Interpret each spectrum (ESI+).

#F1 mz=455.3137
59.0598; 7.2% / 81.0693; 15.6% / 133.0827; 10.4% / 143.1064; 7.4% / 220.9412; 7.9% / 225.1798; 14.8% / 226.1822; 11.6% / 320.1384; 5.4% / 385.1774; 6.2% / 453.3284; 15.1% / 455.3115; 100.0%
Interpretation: Tentative composition C27H44NaO4+. Another ion of the same compound would help confirm this. Eluted at 921 s.

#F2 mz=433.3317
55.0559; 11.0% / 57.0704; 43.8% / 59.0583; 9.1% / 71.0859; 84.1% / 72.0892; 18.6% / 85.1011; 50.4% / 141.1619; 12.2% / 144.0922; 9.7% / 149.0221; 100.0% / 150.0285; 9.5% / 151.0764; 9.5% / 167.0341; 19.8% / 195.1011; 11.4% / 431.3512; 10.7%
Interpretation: Ion C27H45O4+, likely [M+H]+ of C27H44O4; structure open. A better scan would help confirm this. Estimated probability 0.74. Eluted at 921 s.
Fragment ions: m/z 57.0704 C4H9+ | m/z 71.0859 C5H11+ | m/z 85.1011 C6H13+ | m/z 149.0221 C8H5O3+ | m/z 167.0341 C8H7O4+ | m/z 195.1011 C11H15O3+

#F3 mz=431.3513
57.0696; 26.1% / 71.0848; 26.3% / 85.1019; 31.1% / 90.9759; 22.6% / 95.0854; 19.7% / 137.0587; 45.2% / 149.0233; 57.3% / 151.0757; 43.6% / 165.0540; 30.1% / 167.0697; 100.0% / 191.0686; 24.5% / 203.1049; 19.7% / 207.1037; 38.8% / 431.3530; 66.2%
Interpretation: Tentative composition C28H47O3+. Estimated probability 0.80. Eluted at 924 s.
Fragment ions: m/z 57.0696 C4H9+ | m/z 71.0848 C5H11+ | m/z 85.1019 C6H13+ | m/z 95.0854 C7H11+ | m/z 137.0587 C8H9O2+ | m/z 149.0233 C8H5O3+ | m/z 151.0757 C9H11O2+ | m/z 165.0540 C9H9O3+ | m/z 167.0697 C9H11O3+ | m/z 431.3530 C28H47O3+ precursor

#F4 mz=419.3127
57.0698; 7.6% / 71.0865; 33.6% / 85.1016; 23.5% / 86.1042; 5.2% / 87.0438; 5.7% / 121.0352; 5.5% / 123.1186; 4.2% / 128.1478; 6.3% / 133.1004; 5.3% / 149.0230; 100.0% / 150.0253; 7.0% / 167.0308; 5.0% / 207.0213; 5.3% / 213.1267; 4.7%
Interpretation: Ion C26H43O4+, likely [M+H]+ of C26H42O4; structure open. Class: Benzene and substituted derivatives. A better scan would help confirm this. Estimated probability 0.75. Eluted at 924 s.
Candidates for C26H42O4 [M+H]+, with the chance of each: Diisononyl phthalate, CC(C)CCCCCCOC(=O)c1ccccc1C(=O)OCCCCCCC(C)C, p=0.15 | Bis(3,5,5-trimethylhexyl) phthalate, CC(CCOC(=O)c1ccccc1C(=O)OCCC(C)CC(C)(C)C)CC(C)(C)C, p=0.05 | Octyl decyl phthalate, CCCCCCCCCCOC(=O)c1ccccc1C(=O)OCCCCCCCC, p=0.03 | other, p=0.77
Fragment ions: m/z 57.0698 C4H9+ | m/z 85.1016 C6H13+ | m/z 87.0438 C4H7O2+ | m/z 133.1004 C10H13+ | m/z 149.0230 C8H5O3+ | m/z 213.1267 C15H17O+

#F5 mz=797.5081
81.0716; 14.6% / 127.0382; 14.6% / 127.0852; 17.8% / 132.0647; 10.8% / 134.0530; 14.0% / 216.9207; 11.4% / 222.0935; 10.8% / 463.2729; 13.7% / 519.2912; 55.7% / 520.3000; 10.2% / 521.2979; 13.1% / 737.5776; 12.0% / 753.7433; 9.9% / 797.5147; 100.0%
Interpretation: Low-mass fragments fit 132.0647 C5H10NO3+. Eluted at 925 s.

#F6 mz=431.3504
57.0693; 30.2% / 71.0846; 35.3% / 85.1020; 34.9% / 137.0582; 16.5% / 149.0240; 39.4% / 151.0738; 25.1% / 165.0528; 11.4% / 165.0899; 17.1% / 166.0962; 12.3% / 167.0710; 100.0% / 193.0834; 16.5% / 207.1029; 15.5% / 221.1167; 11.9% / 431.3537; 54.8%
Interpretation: Tentative composition C28H47O3+. Estimated probability 0.84. Eluted at 925 s.
Fragment ions: m/z 57.0693 C4H9+ | m/z 71.0846 C5H11+ | m/z 85.1020 C6H13+ | m/z 149.0240 C8H5O3+ | m/z 165.0899 C10H13O2+ | m/z 167.0710 C9H11O3+ | m/z 221.1167 C13H17O3+ | m/z 431.3537 C28H47O3+ precursor

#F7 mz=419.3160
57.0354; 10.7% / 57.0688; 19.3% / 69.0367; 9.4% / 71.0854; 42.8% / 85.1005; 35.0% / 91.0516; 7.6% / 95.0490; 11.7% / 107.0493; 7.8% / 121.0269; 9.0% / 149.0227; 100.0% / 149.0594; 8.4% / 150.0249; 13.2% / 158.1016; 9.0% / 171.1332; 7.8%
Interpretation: Ion C26H43O4+, likely [M+H]+ of C26H42O4; structure open. Class: Benzene and substituted derivatives. A better scan would help confirm this. Estimated probability 0.77. Eluted at 925 s.
Candidates for C26H42O4 [M+H]+, with the chance of each: Diisononyl phthalate, CC(C)CCCCCCOC(=O)c1ccccc1C(=O)OCCCCCCC(C)C, p=0.15 | Bis(3,5,5-trimethylhexyl) phthalate, CC(CCOC(=O)c1ccccc1C(=O)OCCC(C)CC(C)(C)C)CC(C)(C)C, p=0.05 | Octyl decyl phthalate, CCCCCCCCCCOC(=O)c1ccccc1C(=O)OCCCCCCCC, p=0.03 | other, p=0.77
Fragment ions: m/z 71.0854 C5H11+ | m/z 85.1005 C6H13+ | m/z 95.0490 C6H7O+ | m/z 107.0493 C7H7O+ | m/z 149.0227 C8H5O3+ | m/z 149.0594 C9H9O2+

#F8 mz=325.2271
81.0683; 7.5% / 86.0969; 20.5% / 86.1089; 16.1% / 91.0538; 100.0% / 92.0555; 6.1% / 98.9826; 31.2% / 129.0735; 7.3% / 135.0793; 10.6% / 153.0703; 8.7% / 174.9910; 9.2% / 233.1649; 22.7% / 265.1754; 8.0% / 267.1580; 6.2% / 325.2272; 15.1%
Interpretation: Likely Denatonium, CC[N+](CC)(CC(=O)Nc1c(C)cccc1C)Cc1ccccc1 (C21H29N2O, [M]+). Estimated probability 0.85. Eluted at 926 s.
Candidates for C21H29N2O [M]+, with the chance of each: Denatonium, CC[N+](CC)(CC(=O)Nc1c(C)cccc1C)Cc1ccccc1, p=0.85 | other, p=0.15
Fragment ions: m/z 86.0969 C5H12N+ | m/z 91.0538 C7H7+ benzyl/tropylium | m/z 135.0793 C9H11O+ | m/z 153.0703 C12H9+ | m/z 233.1649 C14H21N2O+ | m/z 325.2272 C21H29N2O+ precursor

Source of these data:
Species: Nepenthes x ventrata
Instrument: Bruker Daltonics maXis series
This injection: time: 72 h; material: pitcher tissue; extract: non-polar (MTBE); method: diluted 1:10 injection, positive mode; treatment: untreated (no prey)
Project: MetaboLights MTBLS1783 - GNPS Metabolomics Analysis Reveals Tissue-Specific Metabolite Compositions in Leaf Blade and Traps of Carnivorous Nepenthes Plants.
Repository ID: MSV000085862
